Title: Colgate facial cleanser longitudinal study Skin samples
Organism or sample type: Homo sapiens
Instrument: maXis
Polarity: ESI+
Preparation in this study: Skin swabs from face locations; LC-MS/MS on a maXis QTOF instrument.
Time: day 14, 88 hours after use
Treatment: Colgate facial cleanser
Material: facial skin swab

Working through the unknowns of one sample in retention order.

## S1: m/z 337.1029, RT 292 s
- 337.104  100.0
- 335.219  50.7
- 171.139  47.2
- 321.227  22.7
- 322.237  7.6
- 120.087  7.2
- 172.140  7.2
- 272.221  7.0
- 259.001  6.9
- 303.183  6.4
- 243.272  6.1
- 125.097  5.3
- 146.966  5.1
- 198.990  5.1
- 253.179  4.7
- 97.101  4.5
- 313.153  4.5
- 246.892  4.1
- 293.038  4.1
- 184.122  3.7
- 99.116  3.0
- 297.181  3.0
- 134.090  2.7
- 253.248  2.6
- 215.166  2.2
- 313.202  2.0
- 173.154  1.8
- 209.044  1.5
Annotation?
Tentative composition C18H18NaO5+. Another ion of the same compound would help confirm this. Some main peaks are unassigned, so the spectrum may be mixed.

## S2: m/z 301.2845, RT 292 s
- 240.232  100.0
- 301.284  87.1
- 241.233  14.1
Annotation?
[M+H]+ of C17H36N2O2; probably lauramidopropyl dimethylamine oxide, CCCCCCCCCCCC(=O)NCCC[N+](C)(C)[O-] or a near isomer. Class: Fatty Acyls. (p = 0.76).
Possible structures for C17H36N2O2 [M+H]+ (probability): lauramidopropyl dimethylamine oxide, CCCCCCCCCCCC(=O)NCCC[N+](C)(C)[O-], p=0.76; other, p=0.24
Fragment ions: 240.232 = C15H30NO+ loss of C2H7NO; 301.284 = precursor

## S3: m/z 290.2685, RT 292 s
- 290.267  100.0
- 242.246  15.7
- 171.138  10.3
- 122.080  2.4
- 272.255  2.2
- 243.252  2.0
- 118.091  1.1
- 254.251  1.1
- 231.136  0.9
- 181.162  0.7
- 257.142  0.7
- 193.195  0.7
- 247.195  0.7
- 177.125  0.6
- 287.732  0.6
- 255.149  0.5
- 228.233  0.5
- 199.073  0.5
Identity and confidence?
Tentative composition C16H36NO3+. (p = 0.85).
Possible structures for C16H35NO3 [M+H]+ (probability): N,N-bis(2-hydroxyethyl)dodecan-1-amine oxide, CCCCCCCCCCCC[N+]([O-])(CCO)CCO, p=0.11; N,N-bis(hydroxymethyl)tetradecan-1-amine oxide, CCCCCCCCCCCCCC[N+]([O-])(CO)CO, p=0.04; other, p=0.85
Fragment ions: 122.080 = C4H12NO3+; 193.195 = C14H25+ loss of C2H11NO3; 242.246 = C15H32NO+ loss of CH4O2; 290.267 = precursor

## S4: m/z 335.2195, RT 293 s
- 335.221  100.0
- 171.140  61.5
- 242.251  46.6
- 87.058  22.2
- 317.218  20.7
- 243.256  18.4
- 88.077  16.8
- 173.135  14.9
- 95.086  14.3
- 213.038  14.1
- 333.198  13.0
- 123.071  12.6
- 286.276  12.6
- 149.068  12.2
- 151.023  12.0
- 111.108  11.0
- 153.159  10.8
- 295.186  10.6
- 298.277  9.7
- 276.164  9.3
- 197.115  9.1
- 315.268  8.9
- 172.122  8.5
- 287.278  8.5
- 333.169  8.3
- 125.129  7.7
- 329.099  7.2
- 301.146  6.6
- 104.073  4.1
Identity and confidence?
Tentative composition C20H31O4+. A better scan would help confirm this.

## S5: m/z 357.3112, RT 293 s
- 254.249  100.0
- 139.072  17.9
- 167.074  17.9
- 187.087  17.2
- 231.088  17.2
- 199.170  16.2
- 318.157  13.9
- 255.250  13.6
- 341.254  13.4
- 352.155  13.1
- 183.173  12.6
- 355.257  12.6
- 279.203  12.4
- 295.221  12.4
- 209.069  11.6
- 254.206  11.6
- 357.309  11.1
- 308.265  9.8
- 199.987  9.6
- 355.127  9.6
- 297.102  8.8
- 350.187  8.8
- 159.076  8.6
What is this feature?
Tentative composition C20H41N2O3+.

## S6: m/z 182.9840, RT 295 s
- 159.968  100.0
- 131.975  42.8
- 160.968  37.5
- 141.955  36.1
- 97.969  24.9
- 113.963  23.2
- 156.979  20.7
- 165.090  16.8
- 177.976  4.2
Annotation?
Reads as inorganic or metal-containing ion. (p = 0.80)

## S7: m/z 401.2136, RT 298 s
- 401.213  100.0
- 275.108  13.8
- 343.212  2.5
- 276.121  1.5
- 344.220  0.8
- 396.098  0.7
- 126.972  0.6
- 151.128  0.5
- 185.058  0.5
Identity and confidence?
Tentative composition C18H34NaO8+. (p = 0.83).
Fragment ions: 275.108 = C10H20NaO7+; 343.212 = C18H31O6+ loss of H3NaO2; 401.213 = precursor

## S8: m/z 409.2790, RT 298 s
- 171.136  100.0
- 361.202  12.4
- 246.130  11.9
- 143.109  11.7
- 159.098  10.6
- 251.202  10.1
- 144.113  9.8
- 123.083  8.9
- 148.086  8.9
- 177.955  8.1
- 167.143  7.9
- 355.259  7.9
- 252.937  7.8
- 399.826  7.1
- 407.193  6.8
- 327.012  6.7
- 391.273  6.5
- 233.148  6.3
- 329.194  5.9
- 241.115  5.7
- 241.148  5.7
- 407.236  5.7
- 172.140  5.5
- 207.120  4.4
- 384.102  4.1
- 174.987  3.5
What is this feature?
C20H41O8+; most likely C20H40O8 as [M+H]+. No structure assigned. A better scan would help confirm this. (p = 0.93).
Possible structures for C20H40O8 [M+H]+ (probability): CCCCCCCC(=O)OCCOCCOCCOCCOCCOCCO, p=0.42; other, p=0.58
Fragment ions: 167.143 = C11H19O+; 171.136 = C10H19O2+; 329.194 = C17H29O6+ loss of C3H12O2

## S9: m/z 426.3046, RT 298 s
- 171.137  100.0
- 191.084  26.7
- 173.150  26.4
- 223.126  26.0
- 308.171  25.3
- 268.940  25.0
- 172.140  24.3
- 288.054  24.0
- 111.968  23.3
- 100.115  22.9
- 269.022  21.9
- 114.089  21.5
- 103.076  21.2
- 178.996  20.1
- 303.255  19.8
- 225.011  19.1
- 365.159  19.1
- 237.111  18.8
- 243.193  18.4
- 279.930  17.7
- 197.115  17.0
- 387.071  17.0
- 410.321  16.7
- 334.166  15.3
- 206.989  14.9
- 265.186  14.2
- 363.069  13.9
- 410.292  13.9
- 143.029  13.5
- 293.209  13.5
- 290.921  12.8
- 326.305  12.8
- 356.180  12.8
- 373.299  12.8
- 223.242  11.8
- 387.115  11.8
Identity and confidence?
Ion formula C20H44NO8+; adduct and structure open. A better scan would help confirm this. Some main peaks are unassigned, so the spectrum may be mixed.

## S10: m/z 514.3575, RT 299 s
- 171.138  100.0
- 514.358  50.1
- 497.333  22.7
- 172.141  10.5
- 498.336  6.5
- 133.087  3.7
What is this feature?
Tentatively CCCCCCCC(=O)OCCOCCOCCOCCOCCOCCOCCOCCO or a related isomer (C24H48O10, [M+NH4]+). (p = 0.50).
Possible structures for C24H48O10 [M+NH4]+ (probability): CCCCCCCC(=O)OCCOCCOCCOCCOCCOCCOCCOCCO, p=0.42; CCCCC(CC)C(=O)OCCOCCOCCOCCOCCOCCOCCOCCO, p=0.23; other, p=0.35
Fragment ions: 171.138 = C10H19O2+; 497.333 = C24H49O10+ loss of NH3; 514.358 = precursor

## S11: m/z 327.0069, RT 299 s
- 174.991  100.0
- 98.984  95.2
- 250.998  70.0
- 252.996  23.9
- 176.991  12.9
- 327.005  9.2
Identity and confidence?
Tentative composition C9H19Cl3O4P+. (p = 0.80).
Possible structures for C9H18Cl3O4P [M+H]+ (probability): Tris(2-chloropropyl) phosphate, CC(Cl)COP(=O)(OCC(C)Cl)OCC(C)Cl, p=0.38; Tris(1-chloro-2-propyl)phosphate, CC(CCl)OP(=O)(OC(C)CCl)OC(C)CCl, p=0.17; bis(1-chloropropan-2-yl) 2-chloropropyl phosphate, CC(Cl)COP(=O)(OC(C)CCl)OC(C)CCl, p=0.06; 1-chloropropan-2-yl bis(2-chloropropyl) phosphate, CC(Cl)COP(=O)(OCC(C)Cl)OC(C)CCl, p=0.04; Tris(3-chloropropyl) phosphate, O=P(OCCCCl)(OCCCCl)OCCCCl, p=0.04; other, p=0.31

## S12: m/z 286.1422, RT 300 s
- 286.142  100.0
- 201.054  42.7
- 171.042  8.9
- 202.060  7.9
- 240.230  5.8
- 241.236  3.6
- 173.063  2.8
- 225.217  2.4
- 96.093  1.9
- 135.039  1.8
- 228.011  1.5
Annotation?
Ion formula C17H20NO3+; adduct and structure open. A better scan would help confirm this. (p = 0.98).
Fragment ions: 201.054 = C12H9O3+ loss of C5H11N; 286.142 = precursor

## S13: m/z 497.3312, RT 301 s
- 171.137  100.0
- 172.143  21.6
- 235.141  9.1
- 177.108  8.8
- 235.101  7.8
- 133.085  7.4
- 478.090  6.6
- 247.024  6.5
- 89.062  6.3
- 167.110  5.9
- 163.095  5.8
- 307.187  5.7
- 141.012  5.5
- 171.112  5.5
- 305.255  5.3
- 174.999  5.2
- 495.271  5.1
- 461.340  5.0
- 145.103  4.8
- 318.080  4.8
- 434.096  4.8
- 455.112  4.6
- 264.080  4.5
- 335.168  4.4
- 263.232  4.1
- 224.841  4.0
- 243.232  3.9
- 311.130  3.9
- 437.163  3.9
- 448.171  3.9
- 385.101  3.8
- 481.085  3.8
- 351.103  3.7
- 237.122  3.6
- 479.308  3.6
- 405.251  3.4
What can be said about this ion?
C24H49O10+; most likely C24H48O10 as [M+H]+. No structure assigned. A better scan would help confirm this. (p = 0.76).
Possible structures for C24H48O10 [M+H]+ (probability): CCCCCCCC(=O)OCCOCCOCCOCCOCCOCCOCCOCCO, p=0.32; CCCCC(CC)C(=O)OCCOCCOCCOCCOCCOCCOCCOCCO, p=0.06; other, p=0.62
Fragment ions: 133.085 = C6H13O3+; 171.137 = C10H19O2+

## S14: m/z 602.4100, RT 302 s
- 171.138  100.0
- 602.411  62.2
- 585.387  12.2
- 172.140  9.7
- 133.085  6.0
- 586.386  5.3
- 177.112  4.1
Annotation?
[M+NH4]+ of C28H56O12; best candidate, uncertain: CCCCCCCC(=O)OCCOCCOCCOCCOCCOCCOCCOCCOCCOCCO. (p = 0.57).
Possible structures for C28H56O12 [M+NH4]+ (probability): CCCCCCCC(=O)OCCOCCOCCOCCOCCOCCOCCOCCOCCOCCO, p=0.57; CCCCC(CC)C(=O)OCCOCCOCCOCCOCCOCCOCCOCCOCCOCCO, p=0.19; other, p=0.24
Fragment ions: 133.085 = C6H13O3+; 171.138 = C10H19O2+; 177.112 = C8H17O4+; 585.387 = C28H57O12+ loss of NH3; 602.411 = precursor

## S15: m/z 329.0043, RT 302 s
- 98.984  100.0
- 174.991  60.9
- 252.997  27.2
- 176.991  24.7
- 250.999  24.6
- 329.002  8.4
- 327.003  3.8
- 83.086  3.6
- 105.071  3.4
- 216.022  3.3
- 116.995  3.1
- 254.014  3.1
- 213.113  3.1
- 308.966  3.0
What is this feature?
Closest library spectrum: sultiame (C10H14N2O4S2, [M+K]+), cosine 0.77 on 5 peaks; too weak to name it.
